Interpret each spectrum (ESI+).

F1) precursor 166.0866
77.0394: 65 = C6H5+ loss of C3H7NO2; 79.0555: 35; 83.9267: 39; 91.0546: 102 = C7H7+ loss of C2H5NO2; 93.0713: 38; 102.0465: 87; 103.0540: 999 = C8H7+ loss of CH5NO2; 104.0587: 121; 107.0507: 28; 110.0151: 36; 118.0666: 73; 119.0715: 58; 120.0074: 34; 120.0805: 708 = C8H10N+ loss of CH2O2; 121.0842: 93; 122.0853: 34; 123.0414: 35; 134.0648: 27
Annotation?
[M+H]+ of C9H11NO2; best candidate, uncertain: Phenylalanine, NC(Cc1ccccc1)C(=O)O. Retention 0.5 min.
Ranked candidates for C9H11NO2 [M+H]+: Phenylalanine, NC(Cc1ccccc1)C(=O)O (67%) | none of these (33%)

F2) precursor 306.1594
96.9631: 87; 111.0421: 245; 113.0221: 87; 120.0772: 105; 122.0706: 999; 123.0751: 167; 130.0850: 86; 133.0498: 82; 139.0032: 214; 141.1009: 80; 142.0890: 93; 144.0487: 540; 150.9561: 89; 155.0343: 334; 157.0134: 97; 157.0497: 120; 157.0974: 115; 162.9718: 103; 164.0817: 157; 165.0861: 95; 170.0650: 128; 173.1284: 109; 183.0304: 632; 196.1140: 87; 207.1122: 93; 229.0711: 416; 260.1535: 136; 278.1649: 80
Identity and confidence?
Precursor loses CH2O2 to 260.1535. Retention 0.5 min.

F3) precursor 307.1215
84.0836: 101; 91.0577: 132 = C4H11S+; 110.0735: 98; 111.0241: 108; 111.0439: 271 = C6H7O2+ loss of C8H12N4S; 113.0244: 165; 120.0772: 142 = C3H10N3O2+ loss of C11H9NS; 122.0706: 999 = C6H8N3+ loss of C8H11NO2S; 123.0729: 132; 127.0426: 98; 136.0707: 93; 137.0612: 160; 139.0071: 95 = C4H3N4S+ loss of C10H16O2; 144.0470: 413 = C6H10NOS+ loss of C8H9N3O; 145.0500: 95; 155.0356: 457; 157.0096: 103; 157.0540: 142 = C5H9N4S+ loss of C9H10O2; 164.0818: 349 = C8H10N3O+ loss of C6H9NOS; 167.0363: 132; 170.0646: 132 = C8H12NOS+ loss of C6H7N3O; 173.1279: 225; 177.0628: 93; 178.0526: 103; 181.1115: 95; 183.0280: 431; 185.0760: 181 = C8H13N2OS+ loss of C6H6N2O; 229.0691: 305
Annotation?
Tentative composition C14H19N4O2S+. A better scan would help confirm this. Retention 0.6 min.
Ranked candidates for C14H19N4O2S [M]+: CC(=O)OCCc1sc[n+](Cc2cnc(C)nc2N)c1C (6%) | CC(=O)Nc1ccc(C[n+]2csc(CCO)c2C)c(N)n1 (4%) | none of these (90%)

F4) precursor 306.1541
83.0630: 93; 84.0741: 110; 86.0822: 102; 86.0998: 93; 111.0443: 360 = C6H7O2+ loss of C7H17NO5; 113.0231: 339 = C5H5O3+ loss of C8H19NO4; 113.0630: 110; 115.0425: 134; 122.0724: 186; 137.0617: 176; 139.0018: 503; 146.1219: 110; 147.0459: 129; 155.0341: 846 = C7H7O4+ loss of C6H17NO3; 156.0423: 203; 157.0151: 179; 157.0496: 148 = C7H9O4+ loss of C6H15NO3; 168.0778: 165; 170.0635: 153; 183.0289: 987; 184.0320: 272; 185.0803: 100 = C9H13O4+ loss of C4H11NO3; 188.0731: 148; 206.1129: 91; 229.0054: 102; 229.0703: 999 = C10H13O6+ loss of C3H11NO; 260.1513: 119 = C12H22NO5+ loss of CH2O2; 306.1537: 124 = C13H24NO7+ precursor
What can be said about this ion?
Tentative composition C13H24NO7+. A better scan would help confirm this. Retention 0.7 min.

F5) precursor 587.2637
90.9226: 90; 102.0518: 95; 143.0496: 95 = C10H7O+; 169.0973: 180 = C8H13N2O2+; 185.0599: 90 = C12H9O2+; 187.1085: 999 = C8H15N2O3+; 188.1081: 187 = C12H14NO+; 197.1243: 88 = C5H17N4O4+; 201.0839: 122; 213.0902: 120; 226.1142: 118 = C5H16N5O5+; 231.1006: 106; 241.0802: 309; 248.9803: 97; 253.0205: 92; 258.1403: 145 = C6H20N5O6+; 259.0926: 584; 284.1272: 136 = C17H18NO3+; 312.1216: 399; 316.1518: 102 = C13H22N3O6+; 319.1837: 88; 330.1293: 464 = C13H20N3O7+; 351.1720: 92 = C21H23N2O3+; 356.1729: 118; 383.1533: 115; 401.1660: 88; 476.0035: 95; 558.0093: 233
What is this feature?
Likely formula C24H38N6O11 ([M+H]+, ion C24H39N6O11+). Likely class: Polypeptides. A better scan would help confirm this. Retention 0.7 min.
Ranked candidates for C24H38N6O11 [M+H]+: CC(NC(=O)C1CCCN1C(=O)C(C)NC(=O)C(C)NC(=O)C(CCC(=O)O)NC(=O)C(N)CCC(=O)O)C(=O)O (in silico) (16%) | none of these (84%)

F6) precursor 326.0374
86.0951: 118; 120.0795: 167; 162.0116: 92 = C7H4N3S+ loss of C4H8N2O3S; 190.0098: 139 = C5H8N3OS2+ loss of C6H4N2O2; 232.0284: 579 = C9H6N5OS+ loss of C2H6O2S; 233.0368: 999; 234.0367: 140; 234.9815: 89; 235.0349: 101; 236.0263: 89; 246.0446: 880 = C10H8N5OS+ loss of CH4O2S; 247.9838: 89; 252.0057: 188; 260.0239: 266 = C10H6N5O2S+ loss of CH6OS; 261.0305: 373; 262.0359: 190; 264.0020: 285 = C9H6N5OS2+ loss of C2H6O2; 265.0083: 213; 266.0176: 91 = C9H8N5OS2+ loss of C2H4O2; 275.9983: 128; 279.0244: 241; 279.9962: 922 = C9H6N5O2S2+ loss of C2H6O; 281.0001: 118; 281.9959: 105; 295.0194: 376; 296.0168: 103; 308.0245: 353; 326.0355: 176 = C11H12N5O3S2+ precursor
Annotation?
[M+H]+ of C11H11N5O3S2, probably Urothion, CSc1c(C(O)CO)sc2nc3nc(N)[nH]c(=O)c3nc12. Retention 1.7 min.
Ranked candidates for C11H11N5O3S2 [M+H]+: Urothion, CSc1c(C(O)CO)sc2nc3nc(N)[nH]c(=O)c3nc12 (77%) | none of these (23%)

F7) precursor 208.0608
84.0818: 38; 89.0389: 60 = C7H5+ loss of C3H5NO4; 91.0574: 34; 92.0465: 42; 102.0360: 35; 103.0538: 77 = C8H7+ loss of C2H3NO4; 107.0458: 43; 110.0723: 72; 116.0499: 398 = C8H6N+ loss of C2H4O4; 120.0636: 33; 120.0840: 62; 125.0484: 32; 132.0561: 34; 134.0591: 152 = C8H8NO+ loss of C2H2O3; 135.0642: 48; 144.0460: 370; 145.0465: 49; 148.0409: 77; 149.0402: 42; 160.0728: 40; 161.0783: 36; 162.0551: 999 = C9H8NO2+ loss of CH2O2; 163.0598: 249; 164.0576: 57; 173.0790: 33; 190.0900: 39; 195.1003: 51; 202.0169: 37
Best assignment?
Ion formula C10H10NO4+; adduct and structure open. A better scan would help confirm this. Retention 1.8 min.
Ranked candidates for C10H9NO4 [M+H]+: JS-1, O=C(O)C1Cc2cc(O)c(O)cc2C=N1 (7%) | 2-methyl-5,6-dioxo-1,3-dihydroindole-2-carboxylic acid, CC1(C(=O)O)CC2=CC(=O)C(=O)C=C2N1 (3%) | none of these (90%)

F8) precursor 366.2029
86.0989: 215; 99.0528: 178; 110.0707: 431 = C5H8N3+; 112.0378: 186; 120.0804: 999 = C8H10N+; 121.0803: 180; 129.1010: 355; 130.0621: 162 = C4H8N3O2+; 130.0954: 145; 135.0825: 172; 136.0774: 283; 138.0696: 180; 143.0866: 180 = C11H11+; 147.1163: 202 = C11H15+; 159.0782: 178; 159.1114: 154; 164.1171: 304 = C9H14N3+; 166.0871: 191 = C9H12NO2+; 178.1353: 248; 182.1081: 170; 187.1121: 229 = C13H15O+ loss of C5H13N3O4; 187.1436: 291 = C9H19N2O2+ loss of C9H9NO3; 201.0896: 143; 209.1373: 291; 223.1554: 189 = C10H23O5+ loss of C8H5N3; 240.1354: 191 = C11H18N3O3+ loss of C7H10O2; 255.1441: 172; 293.1496: 172 = C15H21N2O4+ loss of C3H7NO
Identity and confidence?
Tentative composition C18H28N3O5+. A better scan would help confirm this. Retention 1.8 min.
Ranked candidates for C18H27N3O5 [M+H]+: Tyr-Ala-Leu, CC(C)CC(NC(=O)C(C)NC(=O)C(N)Cc1ccc(O)cc1)C(=O)O (11%) | Tyr-Ile-Ala, CCC(C)C(NC(=O)C(N)Cc1ccc(O)cc1)C(=O)NC(C)C(=O)O (5%) | Ile-Tyr-Ala, CCC(C)C(N)C(=O)NC(Cc1ccc(O)cc1)C(=O)NC(C)C(=O)O (4%) | Leu-Tyr-Ala, CC(C)CC(N)C(=O)NC(Cc1ccc(O)cc1)C(=O)NC(C)C(=O)O (4%) | Tyr-Ala-Ile, CCC(C)C(NC(=O)C(C)NC(=O)C(N)Cc1ccc(O)cc1)C(=O)O (3%) | none of these (73%)

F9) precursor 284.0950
110.0722: 45; 131.0766: 60; 145.1016: 46 = C11H13+ loss of C2H5NO4S; 146.0574: 56; 146.0952: 57; 149.0424: 62 = C9H9S+ loss of C4H9NO4; 158.0974: 50 = C11H12N+ loss of C2H6O4S; 159.1005: 68 = C8H15O3+ loss of C5H3NOS; 174.0906: 157 = C11H12NO+ loss of C2H6O3S; 175.0548: 50; 175.1206: 86; 177.0409: 60; 177.0634: 117; 178.0338: 61; 178.0696: 147 = C10H12NS+ loss of C3H6O4; 186.0928: 69 = C12H12NO+ loss of CH6O3S; 187.0995: 171; 188.1031: 50; 192.0840: 326 = C11H14NS+ loss of C2H4O4; 194.0661: 44; 205.0578: 58; 220.0791: 999 = C12H14NOS+ loss of CH2O2 + H2O; 221.0815: 123; 222.0775: 68 = C11H12NO4+ loss of C2H6S; 224.0733: 66 = C11H14NO2S+ loss of C2H4O2; 238.0911: 149 = C12H16NO2S+ loss of CH2O2; 266.0847: 265 = C13H16NO3S+ loss of H2O; 284.0957: 168 = C13H18NO4S+ precursor
What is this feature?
Likely formula C13H17NO4S ([M+H]+, ion C13H18NO4S+). Retention 1.8 min.

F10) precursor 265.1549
84.0786: 62; 90.0493: 67; 95.0510: 74; 97.0298: 64; 97.0769: 64 = C5H9N2+ loss of C9H12O3; 99.0469: 71; 103.0530: 358 = C8H7+ loss of C6H14N2O3; 104.0551: 131; 110.0709: 141; 114.0429: 64; 116.0708: 109 = C5H10NO2+ loss of C9H11NO; 118.0578: 86; 120.0053: 74; 120.0808: 999 = C8H10N+ loss of C6H11NO3; 121.0823: 212; 130.0663: 103 = C9H8N+ loss of C5H13NO3; 130.0930: 87; 131.0419: 71; 144.0466: 66; 144.0924: 79; 148.0781: 72; 161.0102: 86; 162.0935: 64; 166.0853: 66 = C9H12NO2+ loss of C5H9NO; 173.0975: 64 = C12H13O+ loss of C2H8N2O2; 178.0359: 69; 185.0989: 91; 192.0941: 77
Which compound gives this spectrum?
Tentatively Phenylalanylvaline, CC(C)C(NC(=O)C(N)Cc1ccccc1)C(=O)O or a related isomer (C14H20N2O3, [M+H]+). Likely class: Carboxylic acids and derivatives. Retention 1.8 min.

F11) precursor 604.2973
116.0708: 355 = C5H10NO2+; 120.0813: 483 = C8H10N+; 129.1012: 275; 136.0748: 494 = C8H10NO+; 143.0846: 337 = C11H11+; 169.1326: 390; 173.1296: 289 = C8H17N2O2+; 185.1653: 235 = C10H21N2O+; 187.1098: 347; 197.1285: 820 = C10H17N2O2+; 201.1236: 393 = C9H17N2O3+; 216.1340: 267 = C9H18N3O3+; 217.1217: 240 = C14H17O2+; 227.1037: 769 = C10H15N2O4+; 229.1214: 291 = C15H17O2+; 231.0998: 278; 233.1301: 491 = C13H17N2O2+; 237.1211: 240; 261.1233: 956 = C14H17N2O3+; 262.1249: 414; 298.1770: 315 = C14H24N3O4+; 326.1709: 999 = C15H24N3O5+; 327.1755: 270; 360.1906: 449; 373.2123: 240 = C21H29N2O4+; 441.2389: 267 = C25H33N2O5+ loss of C4H9N3O4; 489.2340: 622 = C24H33N4O7+ loss of C5H9NO2; 604.2934: 409 = C29H42N5O9+ precursor
What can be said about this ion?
Tentative composition C29H42N5O9+. Retention 1.9 min.
Ranked candidates for C29H41N5O9 [M+H]+: beta-casochemotide-1, CC(C)C(NC(=O)C1CCCN1C(=O)C(N)Cc1ccc(O)cc1)C(=O)NC(CCC(=O)O)C(=O)N1CCCC1C(=O)O (40%) | none of these (60%)

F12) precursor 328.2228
84.0768: 136; 86.0950: 272; 87.0994: 190; 91.0559: 196; 107.0464: 126 = C2H7N2O3+; 110.0722: 208 = C5H8N3+; 111.0535: 126; 119.0509: 184; 120.0801: 489 = C8H10N+; 130.0844: 266; 136.0763: 999 = C8H10NO+ loss of C8H20N2O3; 137.0791: 277; 146.0642: 128; 147.1133: 163 = C6H15N2O2+ loss of C10H15NO2; 155.0829: 132 = C7H11N2O2+ loss of C9H19NO2; 159.0909: 126 = C10H11N2+ loss of C6H19NO4; 169.1340: 349 = C9H17N2O+ loss of C7H13NO3; 170.1352: 182; 182.0480: 206; 185.1638: 351 = C10H21N2O+ loss of C6H9NO3; 187.1102: 142; 193.1005: 237; 208.0229: 159; 215.1429: 231 = C15H19O+ loss of CH11N3O3; 232.1258: 145; 255.1471: 301; 265.1595: 169; 272.1735: 149
What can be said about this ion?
Likely formula C16H29N3O4 ([M+H]+, ion C16H30N3O4+). A better scan would help confirm this. Retention 1.9 min.
Ranked candidates for C16H29N3O4 [M+H]+: Ile-Pro-Val, CCC(C)C(N)C(=O)N1CCCC1C(=O)NC(C(=O)O)C(C)C (11%) | Ile-Val-Pro, CCC(C)C(N)C(=O)NC(C(=O)N1CCCC1C(=O)O)C(C)C (8%) | Leu-Val-Pro, CC(C)CC(N)C(=O)NC(C(=O)N1CCCC1C(=O)O)C(C)C (3%) | Leu-Pro-Val, CC(C)CC(N)C(=O)N1CCCC1C(=O)NC(C(=O)O)C(C)C (3%) | none of these (75%)

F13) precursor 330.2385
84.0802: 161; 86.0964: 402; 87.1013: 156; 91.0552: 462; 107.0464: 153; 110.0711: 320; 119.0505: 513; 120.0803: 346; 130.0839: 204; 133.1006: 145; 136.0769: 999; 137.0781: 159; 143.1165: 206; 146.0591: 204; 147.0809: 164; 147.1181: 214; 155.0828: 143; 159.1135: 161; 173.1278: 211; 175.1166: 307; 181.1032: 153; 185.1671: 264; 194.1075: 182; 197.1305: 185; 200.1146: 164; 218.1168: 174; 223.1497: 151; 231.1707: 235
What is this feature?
Candidate ion formulas, none certain: C16H32N3O4+ 0.13. Low-mass fragments fit 91.0552 C7H7+, 86.0964 C5H12N+, 84.0802 C5H10N+. Retention 1.9 min.

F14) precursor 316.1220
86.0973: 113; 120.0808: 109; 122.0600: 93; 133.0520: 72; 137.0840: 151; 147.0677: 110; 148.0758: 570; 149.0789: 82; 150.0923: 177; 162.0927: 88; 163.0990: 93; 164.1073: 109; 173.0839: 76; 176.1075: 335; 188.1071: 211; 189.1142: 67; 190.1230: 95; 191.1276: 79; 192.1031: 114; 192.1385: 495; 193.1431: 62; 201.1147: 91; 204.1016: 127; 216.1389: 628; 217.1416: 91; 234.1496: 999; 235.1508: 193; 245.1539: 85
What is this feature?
Low-mass fragments fit 150.0923 C9H12NO+, 120.0808 C8H10N+, 86.0973 C5H12N+. Retention 1.9 min.

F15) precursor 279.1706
84.0836: 163; 86.0938: 187; 91.0549: 223 = C7H7+ loss of C8H16N2O3; 93.0752: 74; 102.0520: 80; 110.0730: 113; 114.0371: 76; 120.0813: 999 = C8H10N+ loss of C7H13NO3; 121.0831: 76; 131.0585: 82; 131.0762: 80; 132.1064: 90; 136.0865: 86; 141.0724: 80; 145.1000: 90; 147.0560: 90 = C8H7N2O+ loss of C7H16O2; 147.1146: 115; 153.0996: 78; 159.0883: 74; 159.1130: 88 = C7H15N2O2+ loss of C8H8O; 178.0782: 96; 183.1150: 92; 191.0851: 102; 235.1121: 78; 237.1144: 121; 244.1667: 92; 263.1171: 82; 274.1472: 76
What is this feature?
Likely formula C15H22N2O3 ([M+H]+, ion C15H23N2O3+). Likely class: Carboxylic acids and derivatives. Retention 1.9 min.

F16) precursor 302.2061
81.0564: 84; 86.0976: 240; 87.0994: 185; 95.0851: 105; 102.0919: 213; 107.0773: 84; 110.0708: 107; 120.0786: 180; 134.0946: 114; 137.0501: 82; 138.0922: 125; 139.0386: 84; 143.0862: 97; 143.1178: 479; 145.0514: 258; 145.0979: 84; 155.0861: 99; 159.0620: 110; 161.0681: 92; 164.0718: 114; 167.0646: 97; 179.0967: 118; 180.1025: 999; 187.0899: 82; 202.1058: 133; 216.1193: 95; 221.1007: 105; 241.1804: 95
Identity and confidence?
Candidate ion formulas, none certain: C14H28N3O4+ 0.08. Low-mass fragments fit 138.0922 C8H12NO+, 86.0976 C5H12N+. Retention 2.0 min.

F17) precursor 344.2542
69.0697: 110 = C5H9+; 86.0969: 999 = C5H12N+; 107.0464: 138 = C2H7N2O3+; 119.0854: 152 = C9H11+; 120.0802: 195 = C8H10N+; 129.1001: 108; 130.0682: 148; 147.1167: 195 = C11H15+ loss of C6H19N3O4; 159.1155: 112; 161.1389: 112; 167.0824: 140 = C8H11N2O2+ loss of C9H23NO2; 173.1294: 112 = C8H17N2O2+ loss of C9H17NO2; 183.1182: 201 = C14H15+ loss of C3H19N3O4; 183.1484: 174 = C10H19N2O+ loss of C7H15NO3; 185.1661: 641 = C10H21N2O+ loss of C7H13NO3; 186.1690: 116; 189.1290: 108 = C13H17O+ loss of C4H17N3O3; 197.1263: 125; 199.1115: 133; 199.1816: 195 = C11H23N2O+ loss of C6H11NO3; 200.0731: 125; 209.1300: 135; 210.0802: 106; 213.1650: 148 = C16H21+ loss of CH13N3O4; 217.1202: 106 = C9H17N2O4+ loss of C8H17N; 231.1726: 178; 232.1115: 123; 265.1105: 108
Identity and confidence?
Tentative composition C17H34N3O4+. A better scan would help confirm this. Retention 2.0 min.

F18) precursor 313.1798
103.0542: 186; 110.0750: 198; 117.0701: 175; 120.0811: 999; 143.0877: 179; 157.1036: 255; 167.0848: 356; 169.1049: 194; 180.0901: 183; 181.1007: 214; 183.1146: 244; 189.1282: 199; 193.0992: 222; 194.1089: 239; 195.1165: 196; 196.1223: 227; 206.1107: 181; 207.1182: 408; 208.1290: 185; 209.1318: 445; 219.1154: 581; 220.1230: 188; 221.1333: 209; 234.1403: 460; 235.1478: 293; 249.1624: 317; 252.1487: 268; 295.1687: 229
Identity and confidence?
Precursor loses H2O to 295.1687. Low-mass fragments fit 120.0811 C8H10N+, 117.0701 C9H9+, 103.0542 C8H7+. Retention 2.0 min.

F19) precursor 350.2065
95.0862: 123 = C7H11+; 107.0835: 104; 110.0717: 146 = C5H8N3+; 120.0809: 999 = C8H10N+; 121.0671: 203; 121.0843: 184; 129.0687: 108 = C10H9+; 131.0863: 200 = C10H11+; 136.0783: 123; 138.0954: 105; 145.1034: 129; 155.0822: 120 = C7H11N2O2+ loss of C11H17NO2; 157.1337: 146 = C8H17N2O+ loss of C10H11NO3; 159.0878: 108; 166.0854: 121 = C9H12NO2+ loss of C9H16N2O2; 173.0989: 154; 173.1341: 146; 175.1162: 112; 183.1191: 139; 185.1313: 152 = C14H17+ loss of C4H11N3O4; 187.1094: 105 = C8H15N2O3+ loss of C10H13NO; 191.1171: 284 = C11H15N2O+ loss of C7H13NO3; 209.1308: 166; 213.1285: 136 = C15H17O+ loss of C3H11N3O3; 215.1060: 117 = C14H15O2+ loss of C4H13N3O2; 225.1661: 121; 227.1393: 118 = C11H19N2O3+ loss of C7H9NO; 267.1692: 132 = C14H23N2O3+ loss of C4H5NO
Which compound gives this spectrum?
Likely formula C18H27N3O4 ([M+H]+, ion C18H28N3O4+). A better scan would help confirm this. Retention 2.0 min.
Ranked candidates for C18H27N3O4 [M+H]+: Phe-Ala-Ile, CCC(C)C(NC(=O)C(C)NC(=O)C(N)Cc1ccccc1)C(=O)O (36%) | Ala-Phe-Leu, CC(C)CC(NC(=O)C(Cc1ccccc1)NC(=O)C(C)N)C(=O)O (5%) | Phe-Ile-Ala, CCC(C)C(NC(=O)C(N)Cc1ccccc1)C(=O)NC(C)C(=O)O (5%) | Ala-Phe-Ile, CCC(C)C(NC(=O)C(Cc1ccccc1)NC(=O)C(C)N)C(=O)O (3%) | Phe-Leu-Ala, CC(C)CC(NC(=O)C(N)Cc1ccccc1)C(=O)NC(C)C(=O)O (3%) | none of these (48%)

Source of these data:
Organism: Mus musculus
Mass spectrometer: impact
This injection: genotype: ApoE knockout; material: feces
Title: ApoE-Knockout Mice Hypoxia Antibiotics
